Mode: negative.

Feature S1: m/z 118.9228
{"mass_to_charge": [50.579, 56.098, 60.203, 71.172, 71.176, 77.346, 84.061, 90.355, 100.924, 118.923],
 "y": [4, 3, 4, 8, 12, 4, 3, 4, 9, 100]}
Reads as inorganic or metal-containing ion. This scan alone may not settle the call. Estimated probability 0.78. The spectrum may be mixed. Elutes at 10.6 min. Energy setting: 21.5.

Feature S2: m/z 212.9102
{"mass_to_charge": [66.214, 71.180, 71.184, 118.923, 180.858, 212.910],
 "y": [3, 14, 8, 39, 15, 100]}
Reads as inorganic or metal-containing ion. This scan alone may not settle the call. Estimated probability 0.78. Elutes at 10.7 min. Energy setting: 21.5.

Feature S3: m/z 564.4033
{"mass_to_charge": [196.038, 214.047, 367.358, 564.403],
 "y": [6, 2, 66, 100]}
Tentatively the lipid LPE 24:0 (C29H60NO7P, [M-H]-). Estimated probability 0.60. Elutes at 10.7 min. Energy setting: 21.5.
Fragment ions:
- m/z 196.038 C5H11NO5P-
- m/z 367.358 C24H47O2-
- m/z 564.403 C29H59NO7P- (precursor)

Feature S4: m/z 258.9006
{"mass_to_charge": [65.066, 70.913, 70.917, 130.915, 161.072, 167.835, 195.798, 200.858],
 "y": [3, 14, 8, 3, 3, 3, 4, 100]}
Reads as inorganic or metal-containing ion. This scan alone may not settle the call. Estimated probability 0.78. Elutes at 10.7 min. Energy setting: 21.5.

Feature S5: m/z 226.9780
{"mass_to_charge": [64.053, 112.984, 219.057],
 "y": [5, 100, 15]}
Reads as inorganic or metal-containing ion. This scan alone may not settle the call. Estimated probability 0.78. Elutes at 10.7 min. Energy setting: 21.5.

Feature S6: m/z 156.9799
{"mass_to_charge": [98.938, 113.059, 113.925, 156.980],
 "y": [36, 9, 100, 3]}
Reads as inorganic or metal-containing ion. Estimated probability 0.80. Elutes at 10.7 min. Energy setting: 21.5.

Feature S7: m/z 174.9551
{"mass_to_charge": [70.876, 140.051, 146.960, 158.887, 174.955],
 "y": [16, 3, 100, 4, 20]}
Reads as inorganic or metal-containing ion. Estimated probability 0.65. Elutes at 10.7 min. Energy setting: 21.5.

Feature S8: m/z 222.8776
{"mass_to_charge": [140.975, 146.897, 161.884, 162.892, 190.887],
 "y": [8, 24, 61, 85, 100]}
Reads as inorganic or metal-containing ion. Estimated probability 0.80. Elutes at 10.7 min. Energy setting: 21.5.

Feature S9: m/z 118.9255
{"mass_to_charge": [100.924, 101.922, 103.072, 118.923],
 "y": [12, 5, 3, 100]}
Reads as inorganic or metal-containing ion. This scan alone may not settle the call. Estimated probability 0.78. The spectrum may be mixed. Elutes at 10.7 min. Energy setting: 21.5.

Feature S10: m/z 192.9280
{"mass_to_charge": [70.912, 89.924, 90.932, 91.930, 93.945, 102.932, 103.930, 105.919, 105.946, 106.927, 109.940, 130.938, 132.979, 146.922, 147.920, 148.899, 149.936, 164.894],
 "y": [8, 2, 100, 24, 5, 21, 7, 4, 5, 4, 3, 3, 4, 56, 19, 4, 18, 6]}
Reads as inorganic or metal-containing ion. Estimated probability 0.80. Elutes at 10.7 min. Energy setting: 21.5.

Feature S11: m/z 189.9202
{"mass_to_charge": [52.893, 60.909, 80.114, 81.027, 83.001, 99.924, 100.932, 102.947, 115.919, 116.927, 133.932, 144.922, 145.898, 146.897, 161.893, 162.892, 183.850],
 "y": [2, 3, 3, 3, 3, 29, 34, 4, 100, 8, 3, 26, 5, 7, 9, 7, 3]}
Reads as inorganic or metal-containing ion. Estimated probability 0.80. Elutes at 10.7 min. Energy setting: 21.5.

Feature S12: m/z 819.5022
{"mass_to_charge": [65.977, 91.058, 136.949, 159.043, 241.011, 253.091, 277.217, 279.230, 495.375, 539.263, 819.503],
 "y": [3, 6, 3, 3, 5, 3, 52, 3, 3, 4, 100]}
Tentatively the lipid PI 33:2 (C42H77O13P, [M-H]-). Estimated probability 0.64. Elutes at 10.8 min. Energy setting: 21.5.
Fragment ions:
- m/z 159.043 C3H12O5P-
- m/z 241.011 C6H10O8P-
- m/z 277.217 C18H29O2-
- m/z 539.263 C24H44O11P-
- m/z 819.503 C42H76O13P- (precursor)

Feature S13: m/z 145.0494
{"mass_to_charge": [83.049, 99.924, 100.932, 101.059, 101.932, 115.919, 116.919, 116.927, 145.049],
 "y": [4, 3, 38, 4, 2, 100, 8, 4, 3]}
Reads as inorganic or metal-containing ion. Estimated probability 0.80. The spectrum may be mixed. Elutes at 10.8 min. Energy setting: 21.5.

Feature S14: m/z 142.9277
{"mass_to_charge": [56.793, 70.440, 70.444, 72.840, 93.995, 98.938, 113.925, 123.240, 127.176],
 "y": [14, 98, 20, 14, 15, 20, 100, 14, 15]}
Reads as inorganic or metal-containing ion. This scan alone may not settle the call. Estimated probability 0.78. Elutes at 10.8 min. Energy setting: 21.5.

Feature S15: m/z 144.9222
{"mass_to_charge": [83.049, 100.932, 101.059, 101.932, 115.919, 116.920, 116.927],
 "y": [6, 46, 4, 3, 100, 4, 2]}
Reads as inorganic or metal-containing ion. Estimated probability 0.80. Elutes at 10.8 min. Energy setting: 21.5.

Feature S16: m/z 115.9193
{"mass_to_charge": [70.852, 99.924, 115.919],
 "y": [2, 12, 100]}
Reads as inorganic or metal-containing ion. This scan alone may not settle the call. Estimated probability 0.78. Elutes at 10.8 min. Energy setting: 21.5.

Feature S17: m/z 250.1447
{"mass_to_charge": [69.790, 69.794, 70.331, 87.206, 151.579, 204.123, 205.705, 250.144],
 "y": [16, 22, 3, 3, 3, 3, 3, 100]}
Reads as inorganic or metal-containing ion. This scan alone may not settle the call. Estimated probability 0.78. Elutes at 10.8 min. Energy setting: 21.5.

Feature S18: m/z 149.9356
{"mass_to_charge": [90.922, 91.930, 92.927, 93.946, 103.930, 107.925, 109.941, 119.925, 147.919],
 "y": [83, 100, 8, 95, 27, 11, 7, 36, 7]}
Reads as inorganic or metal-containing ion. Estimated probability 0.80. Elutes at 10.8 min. Energy setting: 21.5.

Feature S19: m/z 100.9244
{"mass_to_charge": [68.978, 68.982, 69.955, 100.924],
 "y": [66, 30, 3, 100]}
Reads as inorganic or metal-containing ion. This scan alone may not settle the call. Estimated probability 0.78. The spectrum may be mixed. Elutes at 10.8 min. Energy setting: 21.5.

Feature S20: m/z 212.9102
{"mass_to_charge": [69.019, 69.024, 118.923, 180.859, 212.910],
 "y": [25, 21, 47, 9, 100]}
Reads as inorganic or metal-containing ion. This scan alone may not settle the call. Estimated probability 0.78. Elutes at 10.8 min. Energy setting: 21.5.

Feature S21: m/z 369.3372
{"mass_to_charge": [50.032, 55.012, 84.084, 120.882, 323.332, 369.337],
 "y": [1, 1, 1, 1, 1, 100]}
Composition C23H45O3-; not identified further. Elutes at 10.9 min. Energy setting: 21.5.

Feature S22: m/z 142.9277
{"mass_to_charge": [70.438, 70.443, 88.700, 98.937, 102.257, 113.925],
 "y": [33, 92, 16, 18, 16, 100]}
Reads as inorganic or metal-containing ion. This scan alone may not settle the call. Estimated probability 0.78. Elutes at 10.9 min. Energy setting: 21.5.

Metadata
Organism: Solanum lycopersicum
MS platform: Thermo Q Exactive Plus Orbitrap
Study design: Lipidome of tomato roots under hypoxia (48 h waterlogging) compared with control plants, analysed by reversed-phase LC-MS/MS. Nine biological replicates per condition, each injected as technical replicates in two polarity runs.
Method: C30 reversed phase, negative mode
Strain: Moneymaker
Treatment: hypoxia (48 h waterlogging)
Extract: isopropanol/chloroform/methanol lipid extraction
Material: roots
Project: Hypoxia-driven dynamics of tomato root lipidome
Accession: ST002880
